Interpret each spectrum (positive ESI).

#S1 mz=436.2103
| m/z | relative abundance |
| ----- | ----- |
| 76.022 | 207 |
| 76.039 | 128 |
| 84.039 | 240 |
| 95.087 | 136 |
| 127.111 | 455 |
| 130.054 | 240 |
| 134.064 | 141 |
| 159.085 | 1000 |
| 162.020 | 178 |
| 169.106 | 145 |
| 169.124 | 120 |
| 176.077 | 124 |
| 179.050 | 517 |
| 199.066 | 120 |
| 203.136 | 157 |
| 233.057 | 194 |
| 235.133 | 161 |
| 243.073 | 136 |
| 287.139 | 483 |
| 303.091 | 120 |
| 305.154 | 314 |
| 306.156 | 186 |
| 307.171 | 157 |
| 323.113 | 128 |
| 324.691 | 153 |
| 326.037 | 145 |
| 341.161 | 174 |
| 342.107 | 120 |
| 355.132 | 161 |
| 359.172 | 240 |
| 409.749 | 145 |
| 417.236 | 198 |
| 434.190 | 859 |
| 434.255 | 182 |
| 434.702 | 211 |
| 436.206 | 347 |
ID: Small ions: 95.087 C7H11+, 76.039 C2H6NO2+. Eluted at 4.5 min.

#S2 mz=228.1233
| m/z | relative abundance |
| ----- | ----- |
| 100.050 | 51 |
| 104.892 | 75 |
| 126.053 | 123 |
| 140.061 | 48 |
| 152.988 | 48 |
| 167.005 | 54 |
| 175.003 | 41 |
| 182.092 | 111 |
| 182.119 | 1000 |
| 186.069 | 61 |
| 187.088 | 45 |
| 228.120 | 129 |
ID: Tentative composition C11H18NO4+. Eluted at 4.5 min.
Peaks: 182.119 C10H16NO2+ (CH2O2 lost)

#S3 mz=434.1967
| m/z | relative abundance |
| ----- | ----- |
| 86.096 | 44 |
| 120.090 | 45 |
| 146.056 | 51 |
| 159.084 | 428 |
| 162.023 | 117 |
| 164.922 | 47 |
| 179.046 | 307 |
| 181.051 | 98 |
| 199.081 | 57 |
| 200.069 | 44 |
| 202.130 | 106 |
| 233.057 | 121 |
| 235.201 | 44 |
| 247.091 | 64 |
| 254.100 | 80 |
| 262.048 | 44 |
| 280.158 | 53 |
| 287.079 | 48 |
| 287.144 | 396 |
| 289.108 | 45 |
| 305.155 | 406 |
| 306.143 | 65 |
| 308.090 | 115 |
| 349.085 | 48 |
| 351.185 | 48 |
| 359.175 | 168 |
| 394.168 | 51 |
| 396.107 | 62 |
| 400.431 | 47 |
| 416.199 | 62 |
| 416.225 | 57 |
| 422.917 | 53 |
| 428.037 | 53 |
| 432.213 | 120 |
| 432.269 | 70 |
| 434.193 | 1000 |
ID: Ion C18H32N3O7S+, likely [M+H]+ of C18H31N3O7S; structure open. Class: Carboxylic acids and derivatives. A better scan would help confirm this. Eluted at 4.5 min.
Peaks: 86.096 C5H12N+; 146.056 C4H8N3O3+; 159.084 C8H15OS+; 162.023 C5H8NO3S+; 179.046 C8H7N2O3+; 199.081 C6H15O7+; 200.069 C4H14N3O4S+; 233.057 C11H9N2O4+; 235.201 C11H27N2O3+ (C7H5NO4S lost); 247.091 C9H15N2O6+ (C9H17NOS lost); 262.048 C8H12N3O5S+ (C10H20O2 lost); 280.158 C12H26NO4S+ (C6H6N2O3 lost); 287.144 C13H23N2O3S+ (C5H9NO4 lost); 305.155 C13H25N2O4S+ (C5H7NO3 lost); 308.090 C10H18N3O6S+ (C8H14O lost); 351.185 C16H31O6S+ (C2HN3O lost); 394.168 C15H28N3O7S+ (C3H4 lost); 434.193 precursor
Chance of each structure for C18H31N3O7S [M+H]+: CCCCCC(=O)CCSCC(NC(=O)CCC(N)C(=O)O)C(=O)NCC(=O)O (in silico) 15%; not listed 85%

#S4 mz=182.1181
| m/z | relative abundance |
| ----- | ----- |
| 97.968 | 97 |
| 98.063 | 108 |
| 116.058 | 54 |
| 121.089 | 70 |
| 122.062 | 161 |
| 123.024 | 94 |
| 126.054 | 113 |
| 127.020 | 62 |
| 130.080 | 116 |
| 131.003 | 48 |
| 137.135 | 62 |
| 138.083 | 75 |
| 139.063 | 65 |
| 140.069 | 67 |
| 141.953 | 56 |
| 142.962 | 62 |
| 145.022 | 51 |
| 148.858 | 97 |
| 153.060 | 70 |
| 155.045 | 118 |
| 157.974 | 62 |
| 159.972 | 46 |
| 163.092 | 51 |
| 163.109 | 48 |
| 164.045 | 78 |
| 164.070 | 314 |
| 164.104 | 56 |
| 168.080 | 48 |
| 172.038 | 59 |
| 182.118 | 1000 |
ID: Ion C10H16NO2+, likely [M+H]+ of C10H15NO2; structure open. Eluted at 4.6 min.

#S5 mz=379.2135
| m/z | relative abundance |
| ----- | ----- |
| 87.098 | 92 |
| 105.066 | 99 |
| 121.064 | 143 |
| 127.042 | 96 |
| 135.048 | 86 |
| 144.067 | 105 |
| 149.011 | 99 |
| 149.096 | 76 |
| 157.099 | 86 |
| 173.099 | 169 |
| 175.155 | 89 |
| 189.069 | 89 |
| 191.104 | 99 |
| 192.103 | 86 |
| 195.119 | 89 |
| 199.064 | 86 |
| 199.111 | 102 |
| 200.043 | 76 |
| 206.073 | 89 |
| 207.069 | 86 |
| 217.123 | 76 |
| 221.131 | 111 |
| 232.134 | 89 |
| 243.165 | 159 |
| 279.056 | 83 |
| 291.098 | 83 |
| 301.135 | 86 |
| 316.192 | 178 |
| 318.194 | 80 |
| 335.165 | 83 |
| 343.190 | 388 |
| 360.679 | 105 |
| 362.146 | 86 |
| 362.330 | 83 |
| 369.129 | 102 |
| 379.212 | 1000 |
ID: Tentative composition C21H31O6+. A better scan would help confirm this. Eluted at 4.6 min.

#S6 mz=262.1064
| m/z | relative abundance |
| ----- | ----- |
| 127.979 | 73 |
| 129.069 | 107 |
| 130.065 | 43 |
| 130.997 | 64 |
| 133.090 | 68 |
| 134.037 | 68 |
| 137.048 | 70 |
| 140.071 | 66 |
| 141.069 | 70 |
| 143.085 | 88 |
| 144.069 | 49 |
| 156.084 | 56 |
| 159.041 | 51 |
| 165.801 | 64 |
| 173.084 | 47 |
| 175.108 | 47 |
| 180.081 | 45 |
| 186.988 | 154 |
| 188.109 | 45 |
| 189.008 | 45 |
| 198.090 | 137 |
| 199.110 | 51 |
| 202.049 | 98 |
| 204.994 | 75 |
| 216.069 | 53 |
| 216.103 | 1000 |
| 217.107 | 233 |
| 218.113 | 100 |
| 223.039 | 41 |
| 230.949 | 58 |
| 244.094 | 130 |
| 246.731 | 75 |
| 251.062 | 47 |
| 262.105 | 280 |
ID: Tentative composition C12H17NNaO4+. This ion alone may not settle the call. Eluted at 4.8 min.

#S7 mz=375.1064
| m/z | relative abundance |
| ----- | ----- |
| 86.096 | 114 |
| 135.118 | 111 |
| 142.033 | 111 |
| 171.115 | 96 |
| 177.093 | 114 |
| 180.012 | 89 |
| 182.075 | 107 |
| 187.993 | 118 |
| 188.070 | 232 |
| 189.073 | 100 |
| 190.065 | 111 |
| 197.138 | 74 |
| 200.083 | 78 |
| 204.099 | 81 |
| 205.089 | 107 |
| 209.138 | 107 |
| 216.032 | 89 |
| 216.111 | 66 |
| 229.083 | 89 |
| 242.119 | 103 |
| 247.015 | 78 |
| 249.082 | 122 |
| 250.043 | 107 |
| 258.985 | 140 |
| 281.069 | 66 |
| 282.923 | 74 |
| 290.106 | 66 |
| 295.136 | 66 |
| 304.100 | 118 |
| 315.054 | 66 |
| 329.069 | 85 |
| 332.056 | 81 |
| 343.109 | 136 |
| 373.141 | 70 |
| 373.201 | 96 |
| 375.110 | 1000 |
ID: Small ions: 135.118 C10H15+, 86.096 C5H12N+. Eluted at 4.8 min.

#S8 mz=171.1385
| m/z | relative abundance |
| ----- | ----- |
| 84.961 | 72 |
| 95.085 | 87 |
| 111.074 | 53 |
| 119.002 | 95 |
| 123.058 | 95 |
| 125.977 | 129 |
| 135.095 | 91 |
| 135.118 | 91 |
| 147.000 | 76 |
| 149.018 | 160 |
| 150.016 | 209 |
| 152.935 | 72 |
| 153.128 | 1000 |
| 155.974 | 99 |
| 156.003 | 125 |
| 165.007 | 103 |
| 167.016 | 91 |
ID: [M+H]+ of C10H18O2; a weak lead is gamma-Decalactone, CCCCCCC1CCC(=O)O1 or something close to it. Eluted at 5.0 min.
Peaks: 95.085 C7H11+ (C3H8O2 lost); 135.118 C10H15+ (2 H2O lost); 153.128 C10H17O+ (H2O lost)
Chance of each structure for C10H18O2 [M+H]+: delta-Decalactone, CCCCCC1CCCC(=O)O1 19%; 7-butan-2-yloxepan-2-one, CCC(C)C1CCCCC(=O)O1 8%; gamma-Decalactone, CCCCCCC1CCC(=O)O1 7%; not listed 66%

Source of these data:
Source: Mus musculus
Acquired on: Bruker impact HD (Q-TOF)
Preparation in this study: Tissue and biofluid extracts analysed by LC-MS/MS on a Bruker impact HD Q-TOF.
Time: embryonic day 17.5
Material: maternal liver
Treatment: poly(I:C) (maternal immune stimulation)
Dataset: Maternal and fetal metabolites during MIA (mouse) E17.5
